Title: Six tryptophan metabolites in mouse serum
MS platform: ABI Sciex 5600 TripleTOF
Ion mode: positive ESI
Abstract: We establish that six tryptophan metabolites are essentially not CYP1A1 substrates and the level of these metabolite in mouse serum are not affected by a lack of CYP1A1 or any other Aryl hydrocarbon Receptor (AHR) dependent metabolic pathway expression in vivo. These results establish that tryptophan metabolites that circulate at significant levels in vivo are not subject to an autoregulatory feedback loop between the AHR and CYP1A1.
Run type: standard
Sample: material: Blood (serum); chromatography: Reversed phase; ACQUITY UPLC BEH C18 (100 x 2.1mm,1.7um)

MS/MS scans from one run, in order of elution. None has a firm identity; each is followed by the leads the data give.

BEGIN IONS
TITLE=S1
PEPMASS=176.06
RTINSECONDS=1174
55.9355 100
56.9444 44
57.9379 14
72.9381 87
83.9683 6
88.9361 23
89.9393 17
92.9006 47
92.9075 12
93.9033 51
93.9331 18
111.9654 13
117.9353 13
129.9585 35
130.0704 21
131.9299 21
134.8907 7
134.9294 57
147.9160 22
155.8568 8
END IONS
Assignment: Reads as inorganic or metal-containing ion. (p = 0.80)

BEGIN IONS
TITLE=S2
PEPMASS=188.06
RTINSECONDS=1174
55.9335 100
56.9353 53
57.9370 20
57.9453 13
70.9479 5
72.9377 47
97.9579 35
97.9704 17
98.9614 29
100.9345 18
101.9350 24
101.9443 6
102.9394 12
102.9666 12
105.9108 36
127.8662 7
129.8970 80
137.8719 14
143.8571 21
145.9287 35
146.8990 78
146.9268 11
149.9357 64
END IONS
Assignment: Reads as inorganic or metal-containing ion. This scan alone may not settle the call. (p = 0.78)

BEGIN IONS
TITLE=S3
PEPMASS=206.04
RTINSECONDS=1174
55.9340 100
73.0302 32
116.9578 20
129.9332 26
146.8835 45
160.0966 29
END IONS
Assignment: Reads as inorganic or metal-containing ion. This scan alone may not settle the call. (p = 0.78)

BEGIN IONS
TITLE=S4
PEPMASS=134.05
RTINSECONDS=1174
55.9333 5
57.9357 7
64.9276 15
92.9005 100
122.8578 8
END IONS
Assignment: Reads as inorganic or metal-containing ion. (p = 0.80)

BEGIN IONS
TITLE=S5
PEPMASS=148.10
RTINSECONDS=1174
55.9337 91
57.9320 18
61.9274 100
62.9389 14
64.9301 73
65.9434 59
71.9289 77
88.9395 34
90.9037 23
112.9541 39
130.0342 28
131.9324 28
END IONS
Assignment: Reads as inorganic or metal-containing ion. This scan alone may not settle the call. (p = 0.78)

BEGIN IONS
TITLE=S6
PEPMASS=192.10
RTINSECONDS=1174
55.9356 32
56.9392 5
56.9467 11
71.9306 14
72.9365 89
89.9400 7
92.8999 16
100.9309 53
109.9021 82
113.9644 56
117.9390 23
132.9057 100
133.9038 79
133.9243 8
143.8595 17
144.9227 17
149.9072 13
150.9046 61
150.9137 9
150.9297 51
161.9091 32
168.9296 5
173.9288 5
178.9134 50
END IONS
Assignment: Reads as inorganic or metal-containing ion. (p = 0.80)

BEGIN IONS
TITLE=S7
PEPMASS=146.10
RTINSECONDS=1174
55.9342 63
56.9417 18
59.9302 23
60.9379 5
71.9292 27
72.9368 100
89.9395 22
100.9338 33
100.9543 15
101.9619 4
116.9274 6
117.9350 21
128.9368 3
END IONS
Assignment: Reads as inorganic or metal-containing ion. (p = 0.80)

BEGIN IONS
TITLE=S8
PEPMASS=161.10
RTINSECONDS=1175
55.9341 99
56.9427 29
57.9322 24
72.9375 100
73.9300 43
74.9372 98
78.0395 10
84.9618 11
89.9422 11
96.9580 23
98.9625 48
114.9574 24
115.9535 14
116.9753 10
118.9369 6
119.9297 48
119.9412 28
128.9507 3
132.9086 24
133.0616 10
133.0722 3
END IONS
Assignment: Reads as inorganic or metal-containing ion. (p = 0.80)

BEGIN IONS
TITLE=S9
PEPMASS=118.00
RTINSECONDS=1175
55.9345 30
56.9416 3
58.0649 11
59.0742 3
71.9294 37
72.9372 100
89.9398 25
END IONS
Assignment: Reads as inorganic or metal-containing ion. (p = 0.80)

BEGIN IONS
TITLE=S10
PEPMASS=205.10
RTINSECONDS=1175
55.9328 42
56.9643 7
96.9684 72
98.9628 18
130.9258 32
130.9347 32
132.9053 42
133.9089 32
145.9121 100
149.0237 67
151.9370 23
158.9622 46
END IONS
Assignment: Reads as inorganic or metal-containing ion. This scan alone may not settle the call. (p = 0.78)

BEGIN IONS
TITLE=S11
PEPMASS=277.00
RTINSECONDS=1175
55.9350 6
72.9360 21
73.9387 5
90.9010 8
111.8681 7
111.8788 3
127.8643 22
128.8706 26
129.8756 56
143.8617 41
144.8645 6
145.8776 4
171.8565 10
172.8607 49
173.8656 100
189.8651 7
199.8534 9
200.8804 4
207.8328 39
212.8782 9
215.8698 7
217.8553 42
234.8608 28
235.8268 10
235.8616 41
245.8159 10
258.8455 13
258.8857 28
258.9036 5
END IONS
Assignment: Reads as inorganic or metal-containing ion. (p = 0.80)

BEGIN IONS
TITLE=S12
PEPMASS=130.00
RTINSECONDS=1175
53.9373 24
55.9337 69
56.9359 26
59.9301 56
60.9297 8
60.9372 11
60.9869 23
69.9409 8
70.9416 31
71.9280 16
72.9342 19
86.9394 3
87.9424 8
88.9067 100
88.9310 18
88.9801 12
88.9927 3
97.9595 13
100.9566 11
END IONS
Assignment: Reads as inorganic or metal-containing ion. (p = 0.80)

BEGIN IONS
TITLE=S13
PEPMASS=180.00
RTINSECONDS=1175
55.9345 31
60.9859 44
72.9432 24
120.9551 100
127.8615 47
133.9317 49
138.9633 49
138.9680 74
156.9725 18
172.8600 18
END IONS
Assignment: Reads as inorganic or metal-containing ion. This scan alone may not settle the call. (p = 0.78)

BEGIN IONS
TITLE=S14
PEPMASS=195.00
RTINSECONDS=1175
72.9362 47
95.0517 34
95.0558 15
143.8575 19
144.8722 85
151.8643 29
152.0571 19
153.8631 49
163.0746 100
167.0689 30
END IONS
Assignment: Reads as inorganic or metal-containing ion. This scan alone may not settle the call. (p = 0.78)

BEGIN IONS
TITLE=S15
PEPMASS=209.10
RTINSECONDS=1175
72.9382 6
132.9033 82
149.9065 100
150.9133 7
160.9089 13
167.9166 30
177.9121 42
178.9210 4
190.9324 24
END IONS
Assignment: Reads as inorganic or metal-containing ion. (p = 0.80)
